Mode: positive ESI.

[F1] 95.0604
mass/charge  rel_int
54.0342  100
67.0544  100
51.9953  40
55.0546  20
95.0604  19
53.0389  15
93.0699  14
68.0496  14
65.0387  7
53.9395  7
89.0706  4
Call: The ion is C5H7N2+. RT = 355 s

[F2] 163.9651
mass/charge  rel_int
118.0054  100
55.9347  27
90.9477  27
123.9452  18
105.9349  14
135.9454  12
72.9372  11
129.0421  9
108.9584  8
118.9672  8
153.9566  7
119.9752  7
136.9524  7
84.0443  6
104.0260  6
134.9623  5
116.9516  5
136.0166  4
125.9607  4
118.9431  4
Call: Reads as inorganic or metal-containing ion. RT = 357 s

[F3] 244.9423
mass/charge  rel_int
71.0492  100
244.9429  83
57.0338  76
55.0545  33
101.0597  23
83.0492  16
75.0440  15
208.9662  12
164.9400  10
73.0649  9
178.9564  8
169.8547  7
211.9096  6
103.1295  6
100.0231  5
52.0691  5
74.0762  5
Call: Precursor loses HCl to 208.9662. RT = 369 s

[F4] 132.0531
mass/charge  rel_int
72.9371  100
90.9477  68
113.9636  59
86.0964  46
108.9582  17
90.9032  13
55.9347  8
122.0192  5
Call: Tentative composition C5H7N3Na+. This ion alone may not settle the call. Some main peaks are unassigned, so the spectrum may be mixed. RT = 383 s

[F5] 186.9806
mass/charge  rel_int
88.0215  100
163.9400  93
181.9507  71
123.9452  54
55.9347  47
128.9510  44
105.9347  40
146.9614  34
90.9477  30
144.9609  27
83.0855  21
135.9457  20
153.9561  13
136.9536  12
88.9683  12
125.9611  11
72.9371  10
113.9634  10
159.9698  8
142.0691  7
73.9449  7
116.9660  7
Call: Reads as inorganic or metal-containing ion. RT = 424 s

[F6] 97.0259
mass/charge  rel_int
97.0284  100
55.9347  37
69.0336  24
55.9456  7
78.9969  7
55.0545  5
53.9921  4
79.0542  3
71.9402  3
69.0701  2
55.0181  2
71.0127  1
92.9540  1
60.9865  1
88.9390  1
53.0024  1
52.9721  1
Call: Not annotated. RT = 428 s

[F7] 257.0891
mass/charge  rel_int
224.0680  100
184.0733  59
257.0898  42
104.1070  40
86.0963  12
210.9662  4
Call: Formula candidates: C7H18N2O6P+, score 0.66. The first would be C7H17N2O6P as [M+H]+. If C7H18N2O6P+: peaks explained: 184.0733 C5H15NO4P+, 104.1070 C5H14NO+, 86.0963 C5H12N+. RT = 430 s

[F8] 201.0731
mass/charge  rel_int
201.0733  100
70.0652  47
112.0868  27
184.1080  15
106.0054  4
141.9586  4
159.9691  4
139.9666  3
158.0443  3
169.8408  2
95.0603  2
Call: Low-mass fragments fit 70.0652 C4H8N+. RT = 432 s

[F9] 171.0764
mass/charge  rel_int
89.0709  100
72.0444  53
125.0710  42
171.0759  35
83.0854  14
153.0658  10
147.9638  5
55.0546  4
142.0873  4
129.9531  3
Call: [M+H]+ of C7H10N2O3; best candidate, uncertain: 1-methyl-5-imidazolelactic acid, Cn1cncc1CC(O)C(=O)O. RT = 434 s.
Possible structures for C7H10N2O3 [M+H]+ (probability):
1-methyl-5-imidazolelactic acid, Cn1cncc1CC(O)C(=O)O, p=0.50
not listed, p=0.50
Fragment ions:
171.0759 C7H11N2O3+ precursor
153.0658 C7H9N2O2+ (H2O lost)
125.0710 C6H9N2O+ (CH2O2 lost)
89.0709 C3H9N2O+ (C4H2O2 lost)
83.0854 C6H11+ (CN2O3 lost)
72.0444 C3H6NO+ (C4H5NO2 lost)
55.0546 C4H7+

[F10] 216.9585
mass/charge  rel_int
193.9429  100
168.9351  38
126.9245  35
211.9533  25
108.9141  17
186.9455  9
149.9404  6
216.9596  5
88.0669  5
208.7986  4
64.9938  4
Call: Reads as inorganic or metal-containing ion. RT = 442 s

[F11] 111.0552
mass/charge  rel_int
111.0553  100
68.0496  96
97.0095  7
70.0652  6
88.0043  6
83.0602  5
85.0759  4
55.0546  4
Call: Ion C5H7N2O+, likely [M+H]+ of C5H6N2O; structure open. RT = 446 s.
Possible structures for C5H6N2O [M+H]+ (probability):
2,4-diazabicyclo[3.2.0]hept-6-en-3-one, O=C1NC2C=CC2N1, p=0.06
1H-Pyrrole-2-carboxamide, NC(=O)c1ccc[nH]1, p=0.06
1,3-dihydro-1,3-diazepin-2-one, O=C1NC=CC=CN1, p=0.06
pyrrole-1-carboxamide, NC(=O)n1cccc1, p=0.05
4-methylidene-1H-pyrimidin-2-one, C=C1C=CNC(=O)N1, p=0.05
not listed, p=0.72
Fragment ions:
111.0553 C5H7N2O+ precursor
83.0602 C4H7N2+ (CO lost)
68.0496 C4H6N+ (HNCO lost)

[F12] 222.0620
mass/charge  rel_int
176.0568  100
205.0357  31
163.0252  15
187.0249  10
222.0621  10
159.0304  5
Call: Precursor loses NH3 to 205.0357, H2O + NH3 to 187.0249, CH2O2 to 176.0568. Formula candidates: C8H16NO2S2+, score 0.13. RT = 451 s

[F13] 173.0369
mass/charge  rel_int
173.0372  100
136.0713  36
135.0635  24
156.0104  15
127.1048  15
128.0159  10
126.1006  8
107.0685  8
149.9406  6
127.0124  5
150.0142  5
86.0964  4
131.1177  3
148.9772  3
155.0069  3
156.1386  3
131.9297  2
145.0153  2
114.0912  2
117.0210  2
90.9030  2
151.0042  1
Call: Precursor loses NH3 to 156.0104, CH3NO to 128.0159. RT = 453 s

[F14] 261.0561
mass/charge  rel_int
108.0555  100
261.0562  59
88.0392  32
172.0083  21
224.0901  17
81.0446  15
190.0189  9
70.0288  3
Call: Low-mass fragments fit 108.0555 C5H6N3+. RT = 456 s

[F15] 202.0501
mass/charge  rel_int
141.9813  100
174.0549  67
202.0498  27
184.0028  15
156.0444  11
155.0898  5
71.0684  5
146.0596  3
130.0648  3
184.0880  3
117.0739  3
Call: Tentative composition C11H8NO3+. This scan alone may not settle the call. RT = 457 s

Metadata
Sample origin: Homo sapiens
Sample metadata: method: LC-MS/MS positive, data-dependent MS2 setting IE1; material: serum (reference material SRM 971)
Data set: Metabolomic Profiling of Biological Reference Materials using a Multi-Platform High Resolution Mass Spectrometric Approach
Keywords: Metabolomics, Biofluid
Accession: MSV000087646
